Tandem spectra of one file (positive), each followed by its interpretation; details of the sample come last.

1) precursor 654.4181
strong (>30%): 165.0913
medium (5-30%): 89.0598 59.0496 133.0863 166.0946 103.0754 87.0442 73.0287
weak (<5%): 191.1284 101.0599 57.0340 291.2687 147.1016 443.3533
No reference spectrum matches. No confident formula. Low-mass fragments fit 165.0913 C10H13O2+, 133.0863 C6H13O3+, 103.0754 C5H11O2+, 89.0598 C4H9O2+, 87.0442 C4H7O2+, 73.0287 C3H5O2+, 59.0496 C3H7O+. Retention 5.9 min.

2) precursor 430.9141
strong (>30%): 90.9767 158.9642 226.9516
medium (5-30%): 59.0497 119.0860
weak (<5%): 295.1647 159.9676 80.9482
Reads as salt cluster ion (C6H6O12Na7+). (p = 0.84). Retention 6.0 min.

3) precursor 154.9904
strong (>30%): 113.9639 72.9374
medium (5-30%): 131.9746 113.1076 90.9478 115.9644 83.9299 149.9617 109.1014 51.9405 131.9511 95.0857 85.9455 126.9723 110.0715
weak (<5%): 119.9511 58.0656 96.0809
Reads as iron adduct ion (FeC4H7N2O+). (p = 0.94). Retention 5.7 min.

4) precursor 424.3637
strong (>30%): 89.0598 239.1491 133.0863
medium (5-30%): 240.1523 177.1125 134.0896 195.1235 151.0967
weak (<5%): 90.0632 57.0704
[M+NH4]+ of C22H46O6; probably Laureth-5, CCCCCCCCCCCCOCCOCCOCCOCCOCCO or a near isomer. Likely class: Organooxygen compounds. (p = 0.78). Retention 5.9 min.
Chance of each structure for C22H46O6 [M+NH4]+: Laureth-5, CCCCCCCCCCCCOCCOCCOCCOCCOCCO: 0.49; CCCCCCCCCCC(C)OCCOCCOCCOCCOCCO: 0.17; CCCCCCCCCC(CC)OCCOCCOCCOCCOCCO: 0.09; CCCCCCCC(CCCC)OCCOCCOCCOCCOCCO: 0.04; other: 0.21
Assigned peaks: 151.0967 C6H15O4+; 195.1235 C8H19O5+; 239.1491 C10H23O6+

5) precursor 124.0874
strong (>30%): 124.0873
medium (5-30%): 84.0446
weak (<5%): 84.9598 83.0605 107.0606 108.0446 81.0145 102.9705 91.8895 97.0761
Ion formula probably C6H10N3+. Retention 5.8 min.

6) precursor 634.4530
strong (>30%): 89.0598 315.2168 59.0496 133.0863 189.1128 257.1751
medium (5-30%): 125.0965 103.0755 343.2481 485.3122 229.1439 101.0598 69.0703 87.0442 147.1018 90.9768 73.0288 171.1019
Ion C33H64NO10+, likely [M+NH4]+ of C33H60O10; structure open. (p = 0.73). Retention 5.7 min.
Assigned peaks: 59.0496 C3H7O+; 69.0703 C5H9+; 73.0288 C3H5O2+; 87.0442 C4H7O2+; 89.0598 C4H9O2+; 101.0598 C5H9O2+; 103.0755 C5H11O2+; 125.0965 C8H13O+; 133.0863 C6H13O3+; 147.1018 C7H15O3+; 171.1019 C9H15O3+; 189.1128 C9H17O4+; 229.1439 C12H21O4+; 257.1751 C14H25O4+; 315.2168 C17H31O5+; 343.2481 C19H35O5+

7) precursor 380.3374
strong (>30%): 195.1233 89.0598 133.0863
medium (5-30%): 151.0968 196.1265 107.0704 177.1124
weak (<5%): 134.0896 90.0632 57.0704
Tentatively 3,6,9,12-Tetraoxatetracosan-1-ol, CCCCCCCCCCCCOCCOCCOCCOCCO or a related isomer (C20H42O5, [M+NH4]+). Likely class: Organooxygen compounds. (p = 0.69). Retention 5.9 min.
Chance of each structure for C20H42O5 [M+NH4]+: 3,6,9,12-Tetraoxatetracosan-1-ol, CCCCCCCCCCCCOCCOCCOCCOCCO: 0.69; 2-[2-[2-(2-dodecan-2-yloxyethoxy)ethoxy]ethoxy]ethanol, CCCCCCCCCCC(C)OCCOCCOCCOCCO: 0.09; 2-[2-[2-(2-dodecan-3-yloxyethoxy)ethoxy]ethoxy]ethanol, CCCCCCCCCC(CC)OCCOCCOCCOCCO: 0.06; other: 0.16
Assigned peaks: 107.0704 C4H11O3+; 151.0968 C6H15O4+; 195.1233 C8H19O5+

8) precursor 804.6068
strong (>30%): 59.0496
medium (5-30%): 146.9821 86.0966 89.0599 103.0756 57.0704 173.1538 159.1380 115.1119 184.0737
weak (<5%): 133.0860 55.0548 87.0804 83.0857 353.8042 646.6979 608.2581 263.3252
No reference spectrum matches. No confident formula. Low-mass fragments fit 173.1538 C10H21O2+, 159.1380 C9H19O2+, 115.1119 C7H15O+, 103.0756 C5H11O2+, 89.0599 C4H9O2+, 86.0966 C5H12N+, 59.0496 C3H7O+, 57.0704 C4H9+. Retention 5.8 min.

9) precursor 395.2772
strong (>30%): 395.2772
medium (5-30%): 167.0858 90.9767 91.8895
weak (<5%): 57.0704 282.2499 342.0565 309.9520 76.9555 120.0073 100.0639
Ion formula probably C21H40NaO5+. This ion alone may not settle the call. Retention 5.7 min.

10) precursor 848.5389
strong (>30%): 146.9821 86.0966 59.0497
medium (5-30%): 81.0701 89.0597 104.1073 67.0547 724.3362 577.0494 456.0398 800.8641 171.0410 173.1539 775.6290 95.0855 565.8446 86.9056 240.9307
Ion formula probably C45H80NNaO10P+. This ion alone may not settle the call. (p = 0.64). Retention 5.8 min.
Assigned peaks: 59.0497 C3H7O+; 67.0547 C5H7+; 81.0701 C6H9+; 86.0966 C5H12N+; 95.0855 C7H11+; 104.1073 C5H14NO+; 146.9821 C2H5NaO4P+; 171.0410 C9H8NaO2+; 173.1539 C10H21O2+

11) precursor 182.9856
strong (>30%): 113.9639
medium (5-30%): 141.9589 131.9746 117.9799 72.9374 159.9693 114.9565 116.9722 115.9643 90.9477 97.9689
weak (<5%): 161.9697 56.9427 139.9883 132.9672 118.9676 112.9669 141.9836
Likely inorganic or metal-containing ion. (p = 0.80). Retention 5.9 min.

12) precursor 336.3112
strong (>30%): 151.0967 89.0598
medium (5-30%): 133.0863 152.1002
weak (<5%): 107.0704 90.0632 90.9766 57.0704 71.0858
[M+NH4]+ of C18H38O4; probably Triethylene Glycol Monododecyl Ether, CCCCCCCCCCCCOCCOCCOCCO or a near isomer. Likely class: Organooxygen compounds. (p = 0.78). Retention 5.9 min.
Chance of each structure for C18H38O4 [M+NH4]+: Triethylene Glycol Monododecyl Ether, CCCCCCCCCCCCOCCOCCOCCO: 0.78; 2-[2-(2-dodecan-2-yloxyethoxy)ethoxy]ethanol, CCCCCCCCCCC(C)OCCOCCOCCO: 0.05; 2-[2-(2-dodecan-3-yloxyethoxy)ethoxy]ethanol, CCCCCCCCCC(CC)OCCOCCOCCO: 0.04; other: 0.13
Assigned peaks: 151.0967 C6H15O4+

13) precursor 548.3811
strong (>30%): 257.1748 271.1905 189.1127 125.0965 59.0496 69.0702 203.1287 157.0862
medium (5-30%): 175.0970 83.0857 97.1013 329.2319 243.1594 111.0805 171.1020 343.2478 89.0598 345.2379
Ion C28H54NO9+, likely [M+NH4]+ of C28H50O9; structure open. (p = 0.87). Retention 5.9 min.
Assigned peaks: 59.0496 C3H7O+; 69.0702 C5H9+; 83.0857 C6H11+; 89.0598 C4H9O2+; 97.1013 C7H13+; 111.0805 C7H11O+; 125.0965 C8H13O+; 157.0862 C8H13O3+; 171.1020 C9H15O3+; 175.0970 C8H15O4+; 189.1127 C9H17O4+; 203.1287 C10H19O4+; 243.1594 C13H23O4+; 257.1748 C14H25O4+; 271.1905 C15H27O4+; 329.2319 C18H33O5+; 343.2478 C19H35O5+

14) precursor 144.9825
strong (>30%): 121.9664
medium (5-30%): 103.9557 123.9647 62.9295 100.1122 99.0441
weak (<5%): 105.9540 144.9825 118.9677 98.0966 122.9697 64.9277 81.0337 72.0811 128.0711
Likely inorganic or metal-containing ion. (p = 0.80). Retention 5.8 min.

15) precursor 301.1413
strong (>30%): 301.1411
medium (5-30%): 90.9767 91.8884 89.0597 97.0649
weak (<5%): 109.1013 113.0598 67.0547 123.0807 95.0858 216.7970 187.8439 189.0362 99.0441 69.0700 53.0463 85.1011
Ion formula probably C16H22NaO4+. This scan alone may not settle the call. (p = 0.69). Retention 5.7 min.
Assigned peaks: 67.0547 C5H7+; 69.0700 C5H9+; 85.1011 C6H13+; 95.0858 C7H11+; 97.0649 C6H9O+; 99.0441 C5H7O2+; 109.1013 C8H13+; 113.0598 C6H9O2+; 123.0807 C8H11O+; 301.1411 precursor

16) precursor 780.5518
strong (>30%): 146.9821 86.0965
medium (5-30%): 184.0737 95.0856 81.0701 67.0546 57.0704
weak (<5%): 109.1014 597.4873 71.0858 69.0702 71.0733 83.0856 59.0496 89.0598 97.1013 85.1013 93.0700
Ion C42H80NNaO8P+, likely [M+Na]+ of C42H80NO8P; structure open. Likely class: Glycerophospholipids. (p = 0.88). Retention 6.0 min.
Assigned peaks: 57.0704 C4H9+; 67.0546 C5H7+; 81.0701 C6H9+; 86.0965 C5H12N+; 95.0856 C7H11+; 109.1014 C8H13+; 146.9821 C2H5NaO4P+

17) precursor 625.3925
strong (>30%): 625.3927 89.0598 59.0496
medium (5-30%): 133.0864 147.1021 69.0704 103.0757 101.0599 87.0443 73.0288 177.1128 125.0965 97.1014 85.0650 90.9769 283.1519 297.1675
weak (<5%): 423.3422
Ion C32H58NaO10+, likely [M+Na]+ of C32H58O10; structure open. This ion alone may not settle the call. (p = 0.71). Retention 5.8 min.
Assigned peaks: 59.0496 C3H7O+; 69.0704 C5H9+; 73.0288 C3H5O2+; 85.0650 C5H9O+; 87.0443 C4H7O2+; 89.0598 C4H9O2+; 97.1014 C7H13+; 101.0599 C5H9O2+; 103.0757 C5H11O2+; 125.0965 C8H13O+; 133.0864 C6H13O3+; 147.1021 C7H15O3+; 177.1128 C8H17O4+; 283.1519 C13H24NaO5+; 297.1675 C14H26NaO5+; 625.3927 precursor

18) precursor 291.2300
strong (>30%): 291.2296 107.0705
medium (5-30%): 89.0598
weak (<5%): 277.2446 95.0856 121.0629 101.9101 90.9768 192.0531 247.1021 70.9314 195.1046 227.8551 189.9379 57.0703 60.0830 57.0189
Ion formula C17H32NaO2+; adduct and structure open. This ion alone may not settle the call. Retention 6.0 min.

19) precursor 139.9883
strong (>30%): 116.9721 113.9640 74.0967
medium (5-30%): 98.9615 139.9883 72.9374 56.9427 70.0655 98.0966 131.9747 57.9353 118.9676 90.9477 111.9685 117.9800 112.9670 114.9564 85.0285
Likely inorganic or metal-containing ion. (p = 0.80). Retention 5.7 min.

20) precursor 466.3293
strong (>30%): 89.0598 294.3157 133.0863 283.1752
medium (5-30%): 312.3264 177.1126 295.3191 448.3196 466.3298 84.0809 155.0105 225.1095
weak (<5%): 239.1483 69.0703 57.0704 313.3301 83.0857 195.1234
A weak lead: LPE O-18:1, C23H48NO6P, [M+H]+. (p = 0.63). Retention 5.8 min.
Assigned peaks: 57.0704 C4H9+; 69.0703 C5H9+; 83.0857 C6H11+; 84.0809 C5H10N+; 155.0105 C3H8O5P+; 294.3157 C20H40N+; 312.3264 C20H42NO+; 448.3196 C23H47NO5P+ (H2O lost); 466.3298 precursor

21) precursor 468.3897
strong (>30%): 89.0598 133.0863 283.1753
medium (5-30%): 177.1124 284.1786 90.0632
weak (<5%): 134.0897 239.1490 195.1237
Ion C24H54NO7+, likely [M+NH4]+ of C24H50O7; structure open. Likely class: Organooxygen compounds. (p = 0.90). Retention 5.9 min.
Chance of each structure for C24H50O7 [M+NH4]+: Hexaethylene glycol monododecyl ether, CCCCCCCCCCCCOCCOCCOCCOCCOCCOCCO: 0.15; CCCCCCCCCCC(C)OCCOCCOCCOCCOCCOCCO (in silico): 0.05; CCCCCCCC(CCCC)OCCOCCOCCOCCOCCOCCO: 0.04; other: 0.76
Assigned peaks: 283.1753 C12H27O7+

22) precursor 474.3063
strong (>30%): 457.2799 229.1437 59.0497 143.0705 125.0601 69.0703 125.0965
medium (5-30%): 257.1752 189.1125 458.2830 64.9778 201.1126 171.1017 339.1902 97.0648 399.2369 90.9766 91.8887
Tentatively 1,8,15,22-tetraoxacyclooctacosane-2,9,16,23-tetrone, O=C1CCCCCOC(=O)CCCCCOC(=O)CCCCCOC(=O)CCCCCO1 or a related isomer (C24H40O8, [M+NH4]+). (p = 0.51). Retention 5.8 min.
Assigned peaks: 59.0497 C3H7O+; 69.0703 C5H9+; 97.0648 C6H9O+; 125.0601 C7H9O2+; 125.0965 C8H13O+; 143.0705 C7H11O3+; 171.1017 C9H15O3+; 189.1125 C9H17O4+; 201.1126 C10H17O4+; 229.1437 C12H21O4+; 257.1752 C14H25O4+; 457.2799 C24H41O8+ (NH3 lost)

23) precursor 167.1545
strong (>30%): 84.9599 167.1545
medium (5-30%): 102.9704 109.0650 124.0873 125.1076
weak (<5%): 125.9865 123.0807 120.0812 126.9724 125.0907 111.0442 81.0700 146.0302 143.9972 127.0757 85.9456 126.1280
Ion formula probably C10H19N2+. The call may need more than this one scan. Much of the strong signal is not assigned to this ion. Retention 5.8 min.

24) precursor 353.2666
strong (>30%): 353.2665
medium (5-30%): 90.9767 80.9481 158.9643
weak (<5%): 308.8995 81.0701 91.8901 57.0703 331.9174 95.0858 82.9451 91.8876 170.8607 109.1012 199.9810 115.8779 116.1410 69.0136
Ion formula C19H38NaO4+; adduct and structure open. This ion alone may not settle the call. Retention 5.8 min.

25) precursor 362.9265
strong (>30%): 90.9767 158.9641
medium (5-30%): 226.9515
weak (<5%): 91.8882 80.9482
Likely inorganic or metal-containing ion. (p = 0.80). Retention 5.8 min.

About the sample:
Organism or sample type: Homo sapiens
Mass spectrometer: Q Exactive
Study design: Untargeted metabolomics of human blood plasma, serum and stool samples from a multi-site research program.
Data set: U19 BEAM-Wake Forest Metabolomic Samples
Tags: Serum, Plasma, Fecal
